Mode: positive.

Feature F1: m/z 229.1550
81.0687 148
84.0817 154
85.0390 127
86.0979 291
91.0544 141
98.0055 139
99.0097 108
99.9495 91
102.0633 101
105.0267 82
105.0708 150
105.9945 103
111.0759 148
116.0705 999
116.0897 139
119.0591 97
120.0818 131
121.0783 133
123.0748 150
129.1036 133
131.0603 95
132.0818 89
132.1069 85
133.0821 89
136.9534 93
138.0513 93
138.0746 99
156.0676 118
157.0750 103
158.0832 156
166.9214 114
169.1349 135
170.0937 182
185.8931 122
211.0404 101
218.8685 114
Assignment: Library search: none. Formula candidates: C11H21N2O3+ (score 0.20, explains 50%). By mass alone: 116.0705 C5H10NO2+, 91.0544 C7H7+, 85.0390 C3H5N2O+, 84.0817 C5H10N+. It comes off at 2.7 min.

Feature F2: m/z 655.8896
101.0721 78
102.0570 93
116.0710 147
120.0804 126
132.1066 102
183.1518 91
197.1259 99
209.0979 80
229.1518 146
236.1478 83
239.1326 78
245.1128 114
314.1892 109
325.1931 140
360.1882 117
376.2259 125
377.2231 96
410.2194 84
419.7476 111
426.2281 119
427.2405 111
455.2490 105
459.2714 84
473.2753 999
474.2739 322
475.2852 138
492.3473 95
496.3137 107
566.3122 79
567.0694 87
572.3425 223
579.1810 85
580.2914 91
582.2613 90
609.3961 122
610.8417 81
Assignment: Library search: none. Formula: undetermined. By mass alone: 120.0804 C8H10N+, 116.0710 C5H10NO2+. It comes off at 4.7 min.

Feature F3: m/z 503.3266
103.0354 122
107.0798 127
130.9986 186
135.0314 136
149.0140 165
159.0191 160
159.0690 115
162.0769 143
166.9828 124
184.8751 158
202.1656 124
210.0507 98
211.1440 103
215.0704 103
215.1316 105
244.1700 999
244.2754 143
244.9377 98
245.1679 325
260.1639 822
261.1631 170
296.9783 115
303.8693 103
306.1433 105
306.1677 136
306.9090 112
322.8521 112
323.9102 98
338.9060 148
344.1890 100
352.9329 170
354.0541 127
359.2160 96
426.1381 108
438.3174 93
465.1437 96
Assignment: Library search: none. Formula: undetermined. By mass alone: 107.0798 C3H11N2O2+. It comes off at 5.6 min.

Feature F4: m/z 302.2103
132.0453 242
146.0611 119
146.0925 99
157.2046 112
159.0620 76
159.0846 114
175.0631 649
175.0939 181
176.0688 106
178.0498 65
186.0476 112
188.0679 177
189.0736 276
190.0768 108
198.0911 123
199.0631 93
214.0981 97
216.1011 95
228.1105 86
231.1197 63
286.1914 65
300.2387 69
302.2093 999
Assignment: Likely formula C19H27NO2 ([M+H]+, ion C19H28NO2+). It comes off at 9.2 min.

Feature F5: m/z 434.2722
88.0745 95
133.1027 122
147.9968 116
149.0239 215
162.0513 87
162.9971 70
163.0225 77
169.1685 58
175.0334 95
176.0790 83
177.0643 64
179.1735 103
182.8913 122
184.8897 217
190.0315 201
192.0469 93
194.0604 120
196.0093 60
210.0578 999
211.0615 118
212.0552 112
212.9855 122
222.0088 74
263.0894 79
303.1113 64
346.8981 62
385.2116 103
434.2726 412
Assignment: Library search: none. Formula: undetermined. By mass alone: 169.1685 C10H21N2+, 88.0745 C4H10NO+. It comes off at 10.4 min.

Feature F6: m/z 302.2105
80.0514 106
118.0672 113
133.0494 64
144.0757 52
146.0606 171 C9H8NO+
147.0666 173
147.0883 113
154.0347 64
160.0783 101
163.0599 73
172.0786 42
174.0635 73
175.0608 999
175.2142 38
176.0659 103
178.0596 87
186.0531 108
187.0595 75
188.0683 348
189.0780 162
202.0892 121
203.0847 70
216.1031 98
229.0953 60
230.1165 95 C14H16NO2+ (loss of C5H12)
232.0807 41
243.0987 87
246.0147 54
286.1767 101
302.2103 735 C19H28NO2+ (precursor)
Assignment: Likely formula C19H27NO2 ([M+H]+, ion C19H28NO2+). It comes off at 12.4 min.

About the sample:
Source given for the study: Homo sapiens
Mass spectrometer: maXis
Preparation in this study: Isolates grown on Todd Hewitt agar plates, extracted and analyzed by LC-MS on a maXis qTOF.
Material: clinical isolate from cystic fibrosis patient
Medium: Todd Hewitt agar
Study: CF Strains Todd Hewitt Agar
MassIVE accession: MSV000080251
